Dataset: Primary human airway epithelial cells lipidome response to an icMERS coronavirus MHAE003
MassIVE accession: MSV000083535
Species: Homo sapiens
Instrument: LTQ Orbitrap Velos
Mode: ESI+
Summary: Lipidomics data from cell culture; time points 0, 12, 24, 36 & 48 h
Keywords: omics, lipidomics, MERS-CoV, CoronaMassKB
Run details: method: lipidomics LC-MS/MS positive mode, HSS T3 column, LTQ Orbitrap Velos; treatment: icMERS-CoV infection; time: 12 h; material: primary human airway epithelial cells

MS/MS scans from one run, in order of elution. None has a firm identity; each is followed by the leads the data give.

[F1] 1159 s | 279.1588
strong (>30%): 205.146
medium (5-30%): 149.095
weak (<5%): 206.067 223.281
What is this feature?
Best ion formula, uncertain: C16H23O4+. This scan alone may not settle the call. Some main peaks are unassigned, so the spectrum may be mixed.

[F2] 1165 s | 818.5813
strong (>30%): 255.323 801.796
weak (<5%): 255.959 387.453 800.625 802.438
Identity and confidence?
Composition C40H84NO15+; not identified further. This scan alone may not settle the call. Some main peaks are unassigned, so the spectrum may be mixed.

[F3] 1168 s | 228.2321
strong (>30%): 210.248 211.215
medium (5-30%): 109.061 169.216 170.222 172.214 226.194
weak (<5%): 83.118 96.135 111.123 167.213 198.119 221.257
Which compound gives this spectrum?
Best ion formula, uncertain: C14H30NO+. This scan alone may not settle the call. Some main peaks are unassigned, so the spectrum may be mixed.

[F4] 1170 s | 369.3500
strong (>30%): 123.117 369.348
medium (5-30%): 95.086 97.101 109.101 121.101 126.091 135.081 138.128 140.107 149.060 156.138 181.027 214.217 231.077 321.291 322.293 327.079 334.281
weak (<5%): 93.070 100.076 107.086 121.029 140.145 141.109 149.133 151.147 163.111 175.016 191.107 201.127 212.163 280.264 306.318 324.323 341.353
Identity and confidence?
Low-mass fragments fit 156.138 C9H18NO+, 149.133 C11H17+, 138.128 C9H16N+, 135.081 C9H11O+, 126.091 C7H12NO+, 123.117 C9H15+, 121.101 C9H13+, 109.101 C8H13+, 107.086 C8H11+, 100.076 C5H10NO+, 97.101 C7H13+, 95.086 C7H11+, 93.070 C7H9+. No formula scored well. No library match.

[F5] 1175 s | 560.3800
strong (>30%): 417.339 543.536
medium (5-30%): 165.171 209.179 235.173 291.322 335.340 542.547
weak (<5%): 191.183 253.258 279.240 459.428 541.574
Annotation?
Best ion formula, uncertain: C29H54NO9+. This scan alone may not settle the call. Some main peaks are unassigned, so the spectrum may be mixed.

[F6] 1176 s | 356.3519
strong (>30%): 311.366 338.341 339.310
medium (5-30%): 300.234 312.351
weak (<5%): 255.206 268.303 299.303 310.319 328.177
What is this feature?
Composition C22H46NO2+; not identified further.

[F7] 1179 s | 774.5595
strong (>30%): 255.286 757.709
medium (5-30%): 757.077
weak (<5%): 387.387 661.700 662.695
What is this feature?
Composition C38H80NO14+; not identified further. This scan alone may not settle the call. Some main peaks are unassigned, so the spectrum may be mixed.

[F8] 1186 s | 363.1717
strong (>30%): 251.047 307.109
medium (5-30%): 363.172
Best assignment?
Likely formula C20H27O4P ([M+H]+, ion C20H28O4P+). Likely class: Organic phosphoric acids and derivatives. Estimated probability 0.72.
Ranked candidates for C20H27O4P [M+H]+: bis(4-tert-butylphenyl) hydrogen phosphate, CC(C)(C)c1ccc(OP(=O)(O)Oc2ccc(C(C)(C)C)cc2)cc1 28%; bis(2-tert-butylphenyl) hydrogen phosphate, CC(C)(C)c1ccccc1OP(=O)(O)Oc1ccccc1C(C)(C)C 8%; none of these 64%
Assigned peaks: 251.047 C12H12O4P+; 307.109 C16H20O4P+; 363.172 C20H28O4P+ (precursor)

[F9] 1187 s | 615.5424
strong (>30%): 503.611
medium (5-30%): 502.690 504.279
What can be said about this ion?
Reads as inorganic or metal-containing ion. This scan alone may not settle the call. Estimated probability 0.78.

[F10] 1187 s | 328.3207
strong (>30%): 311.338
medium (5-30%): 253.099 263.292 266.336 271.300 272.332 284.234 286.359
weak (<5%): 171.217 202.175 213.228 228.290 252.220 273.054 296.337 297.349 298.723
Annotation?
Composition C20H42NO2+; not identified further. Some main peaks are unassigned, so the spectrum may be mixed.

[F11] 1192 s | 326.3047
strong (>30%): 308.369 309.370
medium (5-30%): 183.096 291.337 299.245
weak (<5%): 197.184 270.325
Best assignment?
Composition C20H40NO2+; not identified further. Some main peaks are unassigned, so the spectrum may be mixed.

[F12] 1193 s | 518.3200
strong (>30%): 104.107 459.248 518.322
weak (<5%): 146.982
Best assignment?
Likely the lipid LPC 16:0 (C24H50NO7P, [M+Na]+). Estimated probability 0.73.
Assigned peaks: 104.107 C5H14NO+; 459.248 C21H41NaO7P+; 518.322 C24H50NNaO7P+ (precursor)

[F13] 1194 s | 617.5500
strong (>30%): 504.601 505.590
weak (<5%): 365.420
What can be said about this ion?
Reads as inorganic or metal-containing ion. This scan alone may not settle the call. Estimated probability 0.78.

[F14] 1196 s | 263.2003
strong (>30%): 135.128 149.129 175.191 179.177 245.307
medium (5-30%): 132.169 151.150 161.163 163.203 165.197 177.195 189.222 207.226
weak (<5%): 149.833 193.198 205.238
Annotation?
Composition C17H27O2+; not identified further. This scan alone may not settle the call. Some main peaks are unassigned, so the spectrum may be mixed.

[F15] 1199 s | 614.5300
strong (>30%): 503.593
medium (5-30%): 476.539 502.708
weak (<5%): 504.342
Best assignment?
Reads as inorganic or metal-containing ion. Estimated probability 0.65.

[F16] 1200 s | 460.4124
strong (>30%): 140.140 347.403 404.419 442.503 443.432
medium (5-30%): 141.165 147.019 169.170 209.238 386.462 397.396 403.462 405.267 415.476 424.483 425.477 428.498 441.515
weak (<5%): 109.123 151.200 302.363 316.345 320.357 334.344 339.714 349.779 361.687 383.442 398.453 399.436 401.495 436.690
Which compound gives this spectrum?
Best ion formula, uncertain: C30H54NO2+. This scan alone may not settle the call. Some main peaks are unassigned, so the spectrum may be mixed.
